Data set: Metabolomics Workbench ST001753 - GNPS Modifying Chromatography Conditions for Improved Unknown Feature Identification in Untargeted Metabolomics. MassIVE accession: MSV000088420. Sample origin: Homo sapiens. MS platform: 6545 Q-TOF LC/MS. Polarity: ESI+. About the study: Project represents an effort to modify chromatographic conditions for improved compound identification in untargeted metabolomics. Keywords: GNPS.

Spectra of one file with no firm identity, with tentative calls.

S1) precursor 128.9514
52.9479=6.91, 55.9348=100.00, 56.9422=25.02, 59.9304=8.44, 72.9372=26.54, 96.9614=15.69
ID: Reads as inorganic or metal-containing ion. (p = 0.80)

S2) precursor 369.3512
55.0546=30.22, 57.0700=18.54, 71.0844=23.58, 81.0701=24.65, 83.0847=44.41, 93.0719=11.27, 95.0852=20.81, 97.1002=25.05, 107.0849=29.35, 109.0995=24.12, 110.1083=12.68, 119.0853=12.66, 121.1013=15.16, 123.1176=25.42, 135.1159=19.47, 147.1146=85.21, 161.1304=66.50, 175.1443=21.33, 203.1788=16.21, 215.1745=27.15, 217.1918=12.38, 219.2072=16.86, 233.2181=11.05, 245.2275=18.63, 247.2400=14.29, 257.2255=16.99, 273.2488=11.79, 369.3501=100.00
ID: Ion formula C27H45+; adduct and structure open.

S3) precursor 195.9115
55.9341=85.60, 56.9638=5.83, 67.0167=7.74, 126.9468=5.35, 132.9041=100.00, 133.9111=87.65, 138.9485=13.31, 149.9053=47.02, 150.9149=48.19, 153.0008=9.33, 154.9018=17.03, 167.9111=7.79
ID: Reads as inorganic or metal-containing ion. (p = 0.80)

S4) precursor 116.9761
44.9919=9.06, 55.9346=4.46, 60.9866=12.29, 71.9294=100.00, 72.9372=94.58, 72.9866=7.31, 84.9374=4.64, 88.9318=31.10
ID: Reads as inorganic or metal-containing ion. (p = 0.80)

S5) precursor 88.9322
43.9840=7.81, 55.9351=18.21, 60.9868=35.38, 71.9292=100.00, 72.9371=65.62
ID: Reads as inorganic or metal-containing ion. (p = 0.80)

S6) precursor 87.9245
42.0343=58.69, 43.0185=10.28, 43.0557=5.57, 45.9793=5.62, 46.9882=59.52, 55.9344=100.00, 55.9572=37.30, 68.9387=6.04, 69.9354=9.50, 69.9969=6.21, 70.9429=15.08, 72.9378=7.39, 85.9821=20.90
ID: Reads as inorganic or metal-containing ion. (p = 0.80)

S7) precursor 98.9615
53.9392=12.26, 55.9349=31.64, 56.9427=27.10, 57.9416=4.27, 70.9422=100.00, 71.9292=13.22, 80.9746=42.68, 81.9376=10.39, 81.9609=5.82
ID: Reads as inorganic or metal-containing ion. (p = 0.80)

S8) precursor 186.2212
41.0389=13.12 C3H5+ (loss of C9H23N), 55.9370=7.18, 56.9423=8.68, 57.0703=61.67 C4H9+ (loss of C8H19N), 58.0718=4.64, 70.0642=7.84, 74.0967=14.23 C4H12N+ (loss of C8H16), 82.0658=10.09, 84.9592=6.80, 95.9686=9.68, 100.9320=17.68, 101.9394=4.82, 125.8678=8.73, 130.1587=94.34 C8H20N+ (loss of C4H8), 132.8991=4.68, 140.1440=9.83, 142.9939=4.69, 158.0575=4.57, 158.9225=4.26, 186.2210=100.00 precursor
ID: Tentative composition C12H28N+. This spectrum alone may not be enough to confirm it. (p = 0.70)

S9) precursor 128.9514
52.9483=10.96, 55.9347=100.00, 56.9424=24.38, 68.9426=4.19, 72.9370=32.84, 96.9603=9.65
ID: Reads as inorganic or metal-containing ion. (p = 0.80)

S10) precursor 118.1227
44.0501=44.53 C2H6N+ (loss of C4H10O), 45.0338=18.43 C2H5O+ (loss of C4H11N), 55.9346=14.18, 58.0653=100.00 C3H8N+ (loss of C3H8O), 59.0730=82.96, 67.9354=7.56, 71.9291=20.67, 72.0810=25.07 C4H10N+ (loss of C2H6O), 72.9375=44.92, 73.9384=14.38, 74.0967=12.03 C4H12N+ (loss of C2H4O), 89.9404=9.56, 100.1122=34.06 C6H14N+ (loss of H2O), 118.1219=23.41 precursor
ID: [M+H]+ of C6H15NO, probably N,N-Diethylethanolamine, CCN(CC)CCO. Class: Organonitrogen compounds. (p = 0.84).
Structure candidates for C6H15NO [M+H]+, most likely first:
N,N-Diethylethanolamine, CCN(CC)CCO 0.84
none of these 0.16

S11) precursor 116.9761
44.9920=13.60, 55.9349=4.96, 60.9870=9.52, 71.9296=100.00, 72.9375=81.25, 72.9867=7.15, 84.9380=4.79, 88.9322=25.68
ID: Reads as inorganic or metal-containing ion. (p = 0.80)

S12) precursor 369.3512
43.0544=11.88 C3H7+, 57.0701=33.42 C4H9+, 71.0862=26.37 C5H11+, 81.0693=19.40 C6H9+, 83.0856=10.91 C6H11+, 93.0693=10.49 C7H9+, 95.0858=59.13 C7H11+, 97.1015=25.34 C7H13+, 107.0866=14.22, 109.1008=23.68 C8H13+, 121.0997=16.76, 123.1171=32.98 C9H15+, 133.1015=29.44 C10H13+, 135.1145=23.23, 147.1174=46.07 C11H15+, 149.1306=19.58, 161.1322=79.64 C12H17+, 165.1610=10.42, 175.1457=23.56, 193.1934=13.21, 215.1791=12.25 C16H23+ (loss of C11H22), 229.1936=11.85 C17H25+ (loss of C10H20), 243.2073=28.39, 259.2386=12.29, 273.2565=16.54 C20H33+ (loss of C7H12), 301.2847=9.98, 305.8267=13.67, 369.3523=100.00 precursor
ID: Tentatively 5-beta-cholestan-3-beta,6-beta-diol, CC(C)CCCC(C)C1CCC2C3CC(O)C4CC(O)CCC4(C)C3CCC12C or a related isomer (C27H48O2, [M+H-2H2O]+). Class: Steroids and steroid derivatives. (p = 0.65)

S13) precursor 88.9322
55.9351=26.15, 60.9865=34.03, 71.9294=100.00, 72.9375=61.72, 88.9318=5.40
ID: Reads as inorganic or metal-containing ion. (p = 0.80)

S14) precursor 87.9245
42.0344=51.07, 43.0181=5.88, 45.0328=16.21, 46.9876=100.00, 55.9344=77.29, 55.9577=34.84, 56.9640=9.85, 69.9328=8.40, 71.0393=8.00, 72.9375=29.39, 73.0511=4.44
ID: Reads as inorganic or metal-containing ion. (p = 0.80)

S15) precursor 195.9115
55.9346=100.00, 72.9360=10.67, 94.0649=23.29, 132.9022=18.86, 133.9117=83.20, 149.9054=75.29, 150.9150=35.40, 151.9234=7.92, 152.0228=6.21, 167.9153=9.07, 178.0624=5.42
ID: Reads as inorganic or metal-containing ion. (p = 0.80)

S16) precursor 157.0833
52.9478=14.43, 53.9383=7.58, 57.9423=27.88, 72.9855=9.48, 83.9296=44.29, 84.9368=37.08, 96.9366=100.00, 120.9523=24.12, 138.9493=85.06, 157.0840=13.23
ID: Reads as inorganic or metal-containing ion. (p = 0.80)

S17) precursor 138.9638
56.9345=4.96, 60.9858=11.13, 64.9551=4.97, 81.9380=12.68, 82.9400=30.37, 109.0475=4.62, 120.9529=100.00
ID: Reads as inorganic or metal-containing ion. (p = 0.80)

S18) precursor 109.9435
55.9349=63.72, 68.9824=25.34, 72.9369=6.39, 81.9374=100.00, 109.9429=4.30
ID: Reads as inorganic or metal-containing ion. (p = 0.80)

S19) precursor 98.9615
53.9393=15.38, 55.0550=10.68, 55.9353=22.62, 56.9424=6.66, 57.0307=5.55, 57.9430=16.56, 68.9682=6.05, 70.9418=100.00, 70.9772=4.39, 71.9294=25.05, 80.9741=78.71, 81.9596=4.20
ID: Reads as inorganic or metal-containing ion. (p = 0.80)
